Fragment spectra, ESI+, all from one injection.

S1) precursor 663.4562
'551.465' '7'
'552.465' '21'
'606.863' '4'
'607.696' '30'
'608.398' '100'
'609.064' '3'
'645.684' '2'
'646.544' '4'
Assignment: The ion is C42H64O4P+. This scan alone may not settle the call. Retention time: 31.6 min.

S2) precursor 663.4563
'551.330' '6' (C34H48O4P+ (C8H16 lost))
'552.357' '20'
'607.517' '28'
'608.418' '100'
'646.591' '4'
Assignment: [M+H]+ of C42H63O4P, probably Tris(2,4-di-tert-butylphenyl)phosphate, CC(C)(C)c1ccc(OP(=O)(Oc2ccc(C(C)(C)C)cc2C(C)(C)C)Oc2ccc(C(C)(C)C)cc2C(C)(C)C)c(C(C)(C)C)c1. Likely class: Organic phosphoric acids and derivatives. This scan alone may not settle the call. Retention time: 31.5 min.
Ranked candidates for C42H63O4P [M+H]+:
Tris(2,4-di-tert-butylphenyl)phosphate, CC(C)(C)c1ccc(OP(=O)(Oc2ccc(C(C)(C)C)cc2C(C)(C)C)Oc2ccc(C(C)(C)C)cc2C(C)(C)C)c(C(C)(C)C)c1 77%
not listed 23%

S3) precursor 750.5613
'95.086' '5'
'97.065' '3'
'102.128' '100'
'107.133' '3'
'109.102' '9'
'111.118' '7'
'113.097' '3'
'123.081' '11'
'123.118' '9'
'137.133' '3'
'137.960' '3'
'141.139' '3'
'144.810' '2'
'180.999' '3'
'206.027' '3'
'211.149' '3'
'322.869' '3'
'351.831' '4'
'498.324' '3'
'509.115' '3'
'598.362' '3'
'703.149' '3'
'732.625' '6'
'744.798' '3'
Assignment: By mass alone: 123.118 C9H15+, 123.081 C8H11O+, 109.102 C8H13+, 102.128 C6H16N+. No confident formula. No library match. Retention time: 31.6 min.

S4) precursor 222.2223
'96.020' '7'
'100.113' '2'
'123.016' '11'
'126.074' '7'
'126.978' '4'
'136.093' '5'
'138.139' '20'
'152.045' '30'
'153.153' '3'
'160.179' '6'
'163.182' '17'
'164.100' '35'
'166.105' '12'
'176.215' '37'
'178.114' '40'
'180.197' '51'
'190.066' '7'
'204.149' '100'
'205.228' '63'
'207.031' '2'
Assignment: Best ion formula, uncertain: C15H28N+. This scan alone may not settle the call. Some main peaks are unassigned, so the spectrum may be mixed. Retention time: 31.5 min.

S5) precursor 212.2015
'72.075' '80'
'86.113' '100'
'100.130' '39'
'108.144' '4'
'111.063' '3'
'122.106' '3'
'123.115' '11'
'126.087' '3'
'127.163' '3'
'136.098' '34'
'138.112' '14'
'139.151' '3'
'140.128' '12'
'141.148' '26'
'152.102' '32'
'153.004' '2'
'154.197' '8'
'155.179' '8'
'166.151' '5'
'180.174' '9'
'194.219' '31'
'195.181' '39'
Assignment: Best ion formula, uncertain: C13H26NO+. Some main peaks are unassigned, so the spectrum may be mixed. Retention time: 31.6 min.

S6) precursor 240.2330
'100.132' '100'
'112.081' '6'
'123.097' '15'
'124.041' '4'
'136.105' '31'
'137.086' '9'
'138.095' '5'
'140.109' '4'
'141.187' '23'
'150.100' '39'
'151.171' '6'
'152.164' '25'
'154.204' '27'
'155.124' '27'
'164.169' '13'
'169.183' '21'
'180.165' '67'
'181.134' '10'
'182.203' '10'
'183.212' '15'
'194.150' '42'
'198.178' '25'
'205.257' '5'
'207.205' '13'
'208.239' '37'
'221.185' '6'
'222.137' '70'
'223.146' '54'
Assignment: Best ion formula, uncertain: C15H30NO+. This scan alone may not settle the call. Some main peaks are unassigned, so the spectrum may be mixed. Retention time: 31.5 min.

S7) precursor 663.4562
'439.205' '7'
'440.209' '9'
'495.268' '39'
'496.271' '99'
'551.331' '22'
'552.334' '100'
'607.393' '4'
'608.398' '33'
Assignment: [M+H]+ of C42H63O4P, probably Tris(2,4-di-tert-butylphenyl)phosphate, CC(C)(C)c1ccc(OP(=O)(Oc2ccc(C(C)(C)C)cc2C(C)(C)C)Oc2ccc(C(C)(C)C)cc2C(C)(C)C)c(C(C)(C)C)c1. Retention time: 31.6 min.

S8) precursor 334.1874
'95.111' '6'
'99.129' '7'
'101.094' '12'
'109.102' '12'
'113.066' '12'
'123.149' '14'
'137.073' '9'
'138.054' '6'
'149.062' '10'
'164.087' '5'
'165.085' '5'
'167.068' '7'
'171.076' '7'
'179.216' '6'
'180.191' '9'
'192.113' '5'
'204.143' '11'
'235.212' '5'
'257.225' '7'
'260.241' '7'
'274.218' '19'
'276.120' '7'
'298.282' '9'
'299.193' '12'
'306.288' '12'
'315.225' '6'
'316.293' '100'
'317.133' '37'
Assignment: By mass alone: 171.076 C7H11N2O3+, 109.102 C8H13+. No confident formula. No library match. Retention time: 31.5 min.

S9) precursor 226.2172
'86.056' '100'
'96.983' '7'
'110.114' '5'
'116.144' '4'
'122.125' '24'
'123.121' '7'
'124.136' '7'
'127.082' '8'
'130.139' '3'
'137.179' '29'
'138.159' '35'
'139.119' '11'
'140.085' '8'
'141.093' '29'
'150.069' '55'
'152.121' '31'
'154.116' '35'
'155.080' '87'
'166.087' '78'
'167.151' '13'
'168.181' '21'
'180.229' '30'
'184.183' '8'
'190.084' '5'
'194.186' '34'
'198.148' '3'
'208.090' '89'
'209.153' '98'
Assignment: Best ion formula, uncertain: C14H28NO+. This scan alone may not settle the call. Some main peaks are unassigned, so the spectrum may be mixed. Retention time: 31.6 min.

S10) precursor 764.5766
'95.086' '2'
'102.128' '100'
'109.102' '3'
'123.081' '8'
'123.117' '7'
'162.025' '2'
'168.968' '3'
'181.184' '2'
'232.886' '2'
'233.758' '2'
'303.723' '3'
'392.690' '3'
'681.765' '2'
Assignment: By mass alone: 123.117 C9H15+, 123.081 C8H11O+, 102.128 C6H16N+. No confident formula. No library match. Retention time: 31.6 min.

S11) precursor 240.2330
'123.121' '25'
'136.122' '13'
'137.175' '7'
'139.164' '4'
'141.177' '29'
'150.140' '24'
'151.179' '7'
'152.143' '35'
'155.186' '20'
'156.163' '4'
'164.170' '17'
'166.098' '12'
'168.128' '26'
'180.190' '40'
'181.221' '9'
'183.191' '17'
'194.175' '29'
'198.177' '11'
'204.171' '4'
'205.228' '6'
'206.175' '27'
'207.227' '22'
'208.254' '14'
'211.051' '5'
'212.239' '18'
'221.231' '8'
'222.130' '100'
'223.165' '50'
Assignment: Best ion formula, uncertain: C15H30NO+. This scan alone may not settle the call. Some main peaks are unassigned, so the spectrum may be mixed. Retention time: 31.6 min.

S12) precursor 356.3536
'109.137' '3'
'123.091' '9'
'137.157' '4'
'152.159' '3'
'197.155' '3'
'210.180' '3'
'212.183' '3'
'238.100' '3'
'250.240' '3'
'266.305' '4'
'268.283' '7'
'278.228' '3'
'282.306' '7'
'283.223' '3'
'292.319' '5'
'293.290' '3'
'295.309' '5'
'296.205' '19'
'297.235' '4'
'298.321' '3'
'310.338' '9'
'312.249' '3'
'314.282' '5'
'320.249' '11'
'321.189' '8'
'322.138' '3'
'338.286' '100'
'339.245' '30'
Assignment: Best ion formula, uncertain: C22H46NO2+. Some main peaks are unassigned, so the spectrum may be mixed. Retention time: 31.5 min.

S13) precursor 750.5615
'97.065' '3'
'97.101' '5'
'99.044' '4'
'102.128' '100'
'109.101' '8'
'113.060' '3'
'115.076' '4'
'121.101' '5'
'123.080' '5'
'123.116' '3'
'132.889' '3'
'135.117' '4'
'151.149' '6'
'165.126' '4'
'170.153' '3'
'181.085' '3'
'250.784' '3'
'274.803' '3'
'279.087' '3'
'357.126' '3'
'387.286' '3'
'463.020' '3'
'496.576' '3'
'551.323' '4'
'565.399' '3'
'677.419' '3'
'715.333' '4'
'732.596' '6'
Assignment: By mass alone: 151.149 C11H19+, 102.128 C6H16N+. No confident formula. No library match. Retention time: 31.5 min.

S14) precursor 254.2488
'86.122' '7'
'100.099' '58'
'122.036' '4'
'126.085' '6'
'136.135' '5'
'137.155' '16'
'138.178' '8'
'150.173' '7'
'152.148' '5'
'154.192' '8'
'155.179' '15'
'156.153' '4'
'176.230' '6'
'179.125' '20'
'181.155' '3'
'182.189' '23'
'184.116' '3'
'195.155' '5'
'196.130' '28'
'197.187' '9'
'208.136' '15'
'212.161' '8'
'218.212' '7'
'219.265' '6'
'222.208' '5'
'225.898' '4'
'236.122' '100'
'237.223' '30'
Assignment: Best ion formula, uncertain: C16H32NO+. Some main peaks are unassigned, so the spectrum may be mixed. Retention time: 31.5 min.

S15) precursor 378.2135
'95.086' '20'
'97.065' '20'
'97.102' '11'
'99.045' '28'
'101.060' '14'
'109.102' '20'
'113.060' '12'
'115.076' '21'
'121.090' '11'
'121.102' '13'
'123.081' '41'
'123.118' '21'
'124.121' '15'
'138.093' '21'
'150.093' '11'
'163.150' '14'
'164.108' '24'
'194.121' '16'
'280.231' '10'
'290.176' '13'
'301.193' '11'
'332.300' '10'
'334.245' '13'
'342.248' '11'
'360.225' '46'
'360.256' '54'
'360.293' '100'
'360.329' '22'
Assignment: By mass alone: 164.108 C10H14NO+, 150.093 C9H12NO+, 123.118 C9H15+, 123.081 C8H11O+, 121.102 C9H13+, 115.076 C6H11O2+, 113.060 C6H9O2+, 109.102 C8H13+, 101.060 C5H9O2+, 99.045 C5H7O2+, 97.102 C7H13+, 97.065 C6H9O+, 95.086 C7H11+. No confident formula. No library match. Retention time: 31.5 min.

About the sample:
Source: Homo sapiens
MS platform: LTQ Orbitrap Velos
Study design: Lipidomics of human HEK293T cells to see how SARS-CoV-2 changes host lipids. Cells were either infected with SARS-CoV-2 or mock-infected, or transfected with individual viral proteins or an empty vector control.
Sample: time: 24 h; treatment: SARS-CoV-2 infection (USA-WA1/2020); material: cells; strain: HEK293T-ACE2
Study: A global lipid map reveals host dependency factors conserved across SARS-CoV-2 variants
